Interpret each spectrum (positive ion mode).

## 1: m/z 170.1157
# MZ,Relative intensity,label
55.0534,67.8,C4H7+
57.0329,19.4,C3H5O+
57.0687,28.4,C4H9+
79.0535,55.4,C6H7+ loss of C3H9NO2
81.0702,29.3,C6H9+ loss of C3H7NO2
83.0854,61.1,C6H11+ loss of C3H5NO2
93.0696,16.2,C7H9+ loss of C2H7NO2
107.0847,19.2,C8H11+ loss of CH5NO2
128.9502,60.4,
146.9599,100.0,
Result: Ion formula C9H16NO2+; adduct and structure open. tR 320 s.

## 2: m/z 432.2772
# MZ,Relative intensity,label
45.0330,46.3,C2H5O+
87.0434,9.0,C4H7O2+
89.0598,100.0,C4H9O2+ (*CCOCCO)
90.0626,2.9,
107.0712,4.4,
129.0559,2.8,
133.0851,75.0,
177.1110,6.2,C8H17O4+ (*CCOCCOCCOCCO)
221.1357,3.2,
292.9912,3.5,
Result: Likely Nonaethylene glycol, OCCOCCOCCOCCOCCOCCOCCOCCOCCO (C18H38O10, [M+NH4]+). tR 324 s.
Possible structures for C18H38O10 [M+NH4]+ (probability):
  0.79 Nonaethylene glycol, OCCOCCOCCOCCOCCOCCOCCOCCOCCO
  0.21 none of these

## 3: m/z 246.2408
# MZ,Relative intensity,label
57.0688,9.9,C4H9+
70.0638,5.6,C4H8N+
71.0853,5.4,C5H11+
88.0751,26.0,C4H10NO+
95.0850,5.6,C7H11+
106.0849,5.9,C4H12NO2+
202.2172,4.8,
228.2285,18.2,
229.2354,4.4,
246.2411,100.0,C14H32NO2+ precursor
Result: Likely formula C14H31NO2 ([M+H]+, ion C14H32NO2+). tR 398 s.
Possible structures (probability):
  0.34 2-[decyl(2-hydroxyethyl)amino]ethanol, CCCCCCCCCCN(CCO)CCO as [M+H]+
  0.32 Myristic acid, CCCCCCCCCCCCCC(=O)O as [M+NH4]+
  0.34 none of these

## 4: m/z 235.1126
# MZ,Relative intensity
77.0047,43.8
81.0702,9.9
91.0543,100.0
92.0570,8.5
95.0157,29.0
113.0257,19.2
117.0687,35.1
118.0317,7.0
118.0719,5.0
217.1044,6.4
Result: Formula candidates: C14H19OS+ (score 0.54, explains 50%). If C14H19OS+: fragments: 117.0687 C9H9+, 91.0543 C7H7+, 81.0702 C6H9+, 77.0047 C2H5OS+. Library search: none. tR 425 s.

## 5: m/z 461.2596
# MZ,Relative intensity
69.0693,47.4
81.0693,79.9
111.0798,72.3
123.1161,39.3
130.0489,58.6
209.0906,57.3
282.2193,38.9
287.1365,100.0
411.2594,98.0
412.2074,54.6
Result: Small ions: 130.0489 C5H8NO3+, 123.1161 C9H15+, 111.0798 C7H11O+, 81.0693 C6H9+, 69.0693 C5H9+. Formula: undetermined. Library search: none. tR 494 s.

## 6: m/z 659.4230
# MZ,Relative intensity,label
109.1006,100.0,C8H13+
110.1040,8.0,
119.0846,8.9,C9H11+
135.0793,9.3,C9H11O+
147.0793,11.5,C10H11O+
149.0950,8.2,C10H13O+
157.1001,7.5,C12H13+
161.0947,7.4,C11H13O+
199.1467,9.6,C15H19+
213.1258,13.3,C15H17O+
Result: Likely Fucoxanthin, CC(=O)OC1CC(C)(C)C(=C=CC(C)=CC=CC(C)=CC=CC=C(C)C=CC=C(C)C(=O)CC23OC2(C)CC(O)CC3(C)C)C(C)(O)C1 (C42H58O6, [M+H]+). tR 617 s.
Possible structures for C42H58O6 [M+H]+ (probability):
  0.85 Fucoxanthin, CC(=O)OC1CC(C)(C)C(=C=CC(C)=CC=CC(C)=CC=CC=C(C)C=CC=C(C)C(=O)CC23OC2(C)CC(O)CC3(C)C)C(C)(O)C1
  0.15 none of these

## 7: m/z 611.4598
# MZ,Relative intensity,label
81.0690,39.1,C6H9+
95.0853,37.8,C7H11+
161.1315,53.4,C12H17+
241.1932,42.8,C18H25+
259.2032,57.8,C18H27O+
333.2393,66.8,C21H33O3+
335.2552,73.4,C21H35O3+
608.2888,100.0,
609.2926,33.4,
611.4610,38.4,C39H63O5+ precursor
Result: Ion formula C39H63O5+; adduct and structure open. tR 670 s.

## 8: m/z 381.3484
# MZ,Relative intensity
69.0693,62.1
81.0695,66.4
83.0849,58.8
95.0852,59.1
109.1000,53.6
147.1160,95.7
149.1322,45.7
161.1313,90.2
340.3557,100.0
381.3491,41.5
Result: Small ions: 161.1313 C12H17+, 149.1322 C11H17+, 147.1160 C11H15+, 109.1000 C8H13+, 95.0852 C7H11+, 83.0849 C6H11+, 81.0695 C6H9+, 69.0693 C5H9+. Formula: undetermined. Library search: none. tR 691 s.

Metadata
Listed for the study as a whole: Taonia atomaria, Dictyota dichotoma, Dictyota spiralis, Padina pavonica
Instrument: HR-LCMS q-Tof
Sample: material: brown alga thallus
Data set: 4 seaweed surface and total metabolome Villefranche CMAPO project
Repository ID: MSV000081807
